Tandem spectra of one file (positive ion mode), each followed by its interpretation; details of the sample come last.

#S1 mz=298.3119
  (298.310 100) = C19H40NO+ precursor
  (57.070 44) = C4H9+
  (58.028 13) = C2H4NO+
  (71.087 9) = C5H11+
  (234.932 8)
  (238.919 7)
  (198.858 6)
  (109.033 6)
  (167.928 5)
  (267.164 5)
  (220.887 5)
  (172.942 4)
  (85.098 4)
  (210.062 4)
  (234.900 3)
  (221.892 2)
  (202.954 2)
  (287.238 2)
Interpretation: C19H40NO+; most likely C19H39NO as [M+H]+. No structure assigned. Retention 17.8 min.

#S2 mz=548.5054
  (149.060 100) = C9H9O2+
  (107.049 77) = C7H7O+
  (167.071 40) = C9H11O3+
  (452.101 9)
  (71.087 8) = C5H11+
  (111.115 8)
  (503.325 8)
  (419.350 7) = C27H47O3+
  (516.249 7)
  (503.212 7)
  (493.234 6)
  (253.282 6)
  (163.112 6) = C11H15O+
  (405.258 6)
  (477.483 5)
  (383.174 5)
  (149.137 4)
  (221.113 4)
  (499.251 4)
  (524.196 3)
  (189.047 3)
  (467.185 3)
  (311.296 3)
  (419.384 3)
  (517.140 3)
  (525.249 3)
  (379.239 2)
  (536.283 2)
Interpretation: [M+NH4]+ of C35H62O3; probably Irganox 1076, CCCCCCCCCCCCCCCCCCOC(=O)CCc1cc(C(C)(C)C)c(O)c(C(C)(C)C)c1 or a near isomer. Class: Fatty Acyls. This scan alone may not settle the call. Retention 17.9 min.
Ranked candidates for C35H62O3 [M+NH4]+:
  0.78 Irganox 1076, CCCCCCCCCCCCCCCCCCOC(=O)CCc1cc(C(C)(C)C)c(O)c(C(C)(C)C)c1
  0.22 other

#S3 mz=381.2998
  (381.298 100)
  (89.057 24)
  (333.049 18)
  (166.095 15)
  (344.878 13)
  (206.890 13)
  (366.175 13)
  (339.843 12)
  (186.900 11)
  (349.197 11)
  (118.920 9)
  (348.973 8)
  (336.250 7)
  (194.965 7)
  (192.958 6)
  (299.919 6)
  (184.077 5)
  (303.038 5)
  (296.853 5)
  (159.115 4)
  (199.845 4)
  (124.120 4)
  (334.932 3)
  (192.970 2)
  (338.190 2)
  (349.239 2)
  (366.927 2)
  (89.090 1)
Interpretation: The ion is C21H42NaO4+. This ion alone may not settle the call. Retention 17.9 min.

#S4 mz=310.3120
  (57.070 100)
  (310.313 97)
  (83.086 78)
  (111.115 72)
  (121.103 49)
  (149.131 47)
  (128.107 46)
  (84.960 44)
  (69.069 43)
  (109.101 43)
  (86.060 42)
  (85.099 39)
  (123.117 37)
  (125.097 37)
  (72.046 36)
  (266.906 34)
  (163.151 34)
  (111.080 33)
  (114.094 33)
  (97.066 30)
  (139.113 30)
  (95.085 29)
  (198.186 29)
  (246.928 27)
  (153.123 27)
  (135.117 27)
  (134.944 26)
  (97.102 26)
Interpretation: A weak lead: FA 20:1 amide, C20H39NO, [M+H]+. Retention 17.9 min.

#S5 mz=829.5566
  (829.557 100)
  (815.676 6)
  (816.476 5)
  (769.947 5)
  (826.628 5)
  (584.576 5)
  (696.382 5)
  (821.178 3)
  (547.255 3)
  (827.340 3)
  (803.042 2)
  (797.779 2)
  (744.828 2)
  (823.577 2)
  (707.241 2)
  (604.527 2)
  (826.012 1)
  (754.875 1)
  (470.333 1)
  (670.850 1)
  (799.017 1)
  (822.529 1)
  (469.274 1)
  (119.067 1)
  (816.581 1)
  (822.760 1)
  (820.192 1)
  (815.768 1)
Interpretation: Best ion formula, uncertain: C46H80NNaO8P+. The selected precursor is its M+1 isotope peak. Retention 17.9 min.

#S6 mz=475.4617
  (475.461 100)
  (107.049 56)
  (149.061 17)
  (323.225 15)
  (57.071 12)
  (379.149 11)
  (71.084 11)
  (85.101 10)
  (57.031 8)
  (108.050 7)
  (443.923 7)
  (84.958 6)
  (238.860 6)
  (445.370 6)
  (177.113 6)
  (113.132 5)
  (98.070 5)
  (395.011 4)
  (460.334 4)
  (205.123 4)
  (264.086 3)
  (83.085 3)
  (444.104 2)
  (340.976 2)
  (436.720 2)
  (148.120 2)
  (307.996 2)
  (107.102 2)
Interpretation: Formula: undetermined. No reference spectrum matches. Retention 18.0 min.

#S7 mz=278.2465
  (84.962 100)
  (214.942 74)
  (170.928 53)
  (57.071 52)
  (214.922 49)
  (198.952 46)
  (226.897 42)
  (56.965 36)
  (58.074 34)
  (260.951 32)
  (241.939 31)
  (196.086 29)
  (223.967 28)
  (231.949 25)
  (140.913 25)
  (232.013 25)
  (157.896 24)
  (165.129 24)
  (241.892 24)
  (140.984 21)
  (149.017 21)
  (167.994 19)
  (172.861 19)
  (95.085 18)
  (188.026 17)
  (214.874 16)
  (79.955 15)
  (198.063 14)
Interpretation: Best ion formula, uncertain: C16H33NNaO+. This ion alone may not settle the call. Some main peaks are unassigned, so the spectrum may be mixed. Retention 18.0 min.

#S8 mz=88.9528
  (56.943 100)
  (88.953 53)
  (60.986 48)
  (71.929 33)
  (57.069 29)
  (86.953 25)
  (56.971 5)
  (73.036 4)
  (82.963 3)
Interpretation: Likely inorganic or metal-containing ion. Retention 18.0 min.

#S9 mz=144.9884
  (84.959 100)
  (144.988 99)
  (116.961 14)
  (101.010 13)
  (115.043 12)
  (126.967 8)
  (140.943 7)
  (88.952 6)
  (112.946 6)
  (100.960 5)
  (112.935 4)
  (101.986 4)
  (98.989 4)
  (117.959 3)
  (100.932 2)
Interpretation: Likely inorganic or metal-containing ion. Retention 18.0 min.

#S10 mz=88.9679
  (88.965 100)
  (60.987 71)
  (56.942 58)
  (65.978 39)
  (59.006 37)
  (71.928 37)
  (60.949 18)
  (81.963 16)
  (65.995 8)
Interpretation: Likely inorganic or metal-containing ion. Retention 18.0 min.

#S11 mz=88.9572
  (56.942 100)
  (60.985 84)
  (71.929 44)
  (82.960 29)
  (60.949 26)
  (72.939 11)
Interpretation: Likely inorganic or metal-containing ion. Retention 18.1 min.

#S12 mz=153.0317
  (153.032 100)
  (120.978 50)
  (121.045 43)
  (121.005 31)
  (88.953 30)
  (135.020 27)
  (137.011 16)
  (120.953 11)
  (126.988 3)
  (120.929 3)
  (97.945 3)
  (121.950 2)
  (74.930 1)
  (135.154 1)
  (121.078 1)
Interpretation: Neutral losses: H2O to 135.020, CH4O to 121.005. Formula: undetermined. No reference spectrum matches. Retention 18.1 min.

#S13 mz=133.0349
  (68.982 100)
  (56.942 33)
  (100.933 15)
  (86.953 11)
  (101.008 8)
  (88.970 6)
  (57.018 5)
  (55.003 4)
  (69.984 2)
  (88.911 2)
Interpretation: Reads as magnesium adduct ion (MgC3H9O4+). Retention 18.1 min.

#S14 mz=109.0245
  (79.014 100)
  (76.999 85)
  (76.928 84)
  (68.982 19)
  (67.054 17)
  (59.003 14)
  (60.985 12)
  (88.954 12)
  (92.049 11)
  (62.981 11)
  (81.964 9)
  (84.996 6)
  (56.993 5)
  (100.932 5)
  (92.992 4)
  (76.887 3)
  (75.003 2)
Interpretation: Neutral losses: CH2O to 79.014, CH4O to 76.999. Formula: undetermined. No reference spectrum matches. Retention 18.1 min.

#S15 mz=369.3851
  (369.385 100) = C23H49N2O+ precursor
  (214.255 29) = C14H32N+
  (57.069 25) = C4H9+
  (130.161 19) = C8H20N+
  (71.087 17) = C5H11+
  (147.116 12) = C11H15+
  (186.219 10)
  (109.101 8) = C8H13+
  (81.072 7)
  (206.965 6)
  (137.133 6) = C10H17+
  (259.243 6)
  (173.137 5)
  (136.119 5)
  (319.949 5)
  (100.079 5)
  (131.161 4)
  (249.128 4)
  (323.223 4)
  (323.018 4)
  (175.147 3)
  (247.238 3)
  (215.179 3)
  (130.068 2)
  (289.972 2)
  (324.227 2)
  (287.278 2)
  (273.040 2)
Interpretation: Best ion formula, uncertain: C23H49N2O+. Retention 18.1 min.
Ranked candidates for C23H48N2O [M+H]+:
  0.06 Stearamidopropyl dimethylamine, CCCCCCCCCCCCCCCCCC(=O)NCCCN(C)C
  0.04 1-octyl-3-tetradecylurea, CCCCCCCCCCCCCCNC(=O)NCCCCCCCC
  0.90 other

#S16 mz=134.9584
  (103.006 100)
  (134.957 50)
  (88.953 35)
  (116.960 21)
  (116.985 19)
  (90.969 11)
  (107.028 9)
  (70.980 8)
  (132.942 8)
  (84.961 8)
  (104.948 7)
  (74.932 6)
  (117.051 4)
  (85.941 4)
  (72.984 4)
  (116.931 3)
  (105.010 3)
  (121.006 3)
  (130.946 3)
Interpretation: Likely inorganic or metal-containing ion. Retention 18.1 min.

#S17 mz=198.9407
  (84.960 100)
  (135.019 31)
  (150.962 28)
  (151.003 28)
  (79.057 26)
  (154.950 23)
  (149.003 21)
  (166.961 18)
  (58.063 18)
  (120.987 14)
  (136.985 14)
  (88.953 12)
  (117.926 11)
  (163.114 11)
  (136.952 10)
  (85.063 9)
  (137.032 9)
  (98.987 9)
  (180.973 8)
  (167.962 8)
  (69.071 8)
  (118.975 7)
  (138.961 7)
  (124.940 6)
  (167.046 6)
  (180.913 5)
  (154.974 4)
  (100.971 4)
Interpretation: Neutral losses: CO2 to 154.950. Formula: undetermined. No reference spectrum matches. Retention 18.2 min.

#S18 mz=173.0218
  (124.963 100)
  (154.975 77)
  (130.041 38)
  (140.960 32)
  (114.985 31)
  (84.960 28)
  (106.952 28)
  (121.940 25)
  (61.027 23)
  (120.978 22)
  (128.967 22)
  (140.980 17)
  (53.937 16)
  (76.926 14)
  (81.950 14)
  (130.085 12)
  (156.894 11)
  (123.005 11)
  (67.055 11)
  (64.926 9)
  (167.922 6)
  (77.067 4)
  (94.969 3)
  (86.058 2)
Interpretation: Best ion formula, uncertain: C3H10O6P+. This scan alone may not settle the call. Some main peaks are unassigned, so the spectrum may be mixed. Retention 18.2 min.

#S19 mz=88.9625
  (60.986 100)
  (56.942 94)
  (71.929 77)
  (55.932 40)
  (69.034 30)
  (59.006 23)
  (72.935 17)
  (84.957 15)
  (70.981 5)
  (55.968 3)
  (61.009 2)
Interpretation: Likely inorganic or metal-containing ion. Retention 18.2 min.

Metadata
Species: Mus musculus
Acquired on: 6545 Q-TOF LC/MS
Study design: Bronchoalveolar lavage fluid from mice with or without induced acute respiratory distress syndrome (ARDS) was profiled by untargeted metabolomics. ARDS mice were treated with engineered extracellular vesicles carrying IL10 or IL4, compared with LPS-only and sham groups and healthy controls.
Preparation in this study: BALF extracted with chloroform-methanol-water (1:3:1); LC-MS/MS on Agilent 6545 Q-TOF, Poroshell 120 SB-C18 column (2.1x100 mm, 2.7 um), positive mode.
This injection: health: ARDS model; latitude and longitude as deposited: 40.00 N, 83.02 W; treatment: LPS ARDS plus IL10 engineered EVs; extract: chloroform-methanol-water (1:3:1); material: bronchoalveolar lavage fluid
Title: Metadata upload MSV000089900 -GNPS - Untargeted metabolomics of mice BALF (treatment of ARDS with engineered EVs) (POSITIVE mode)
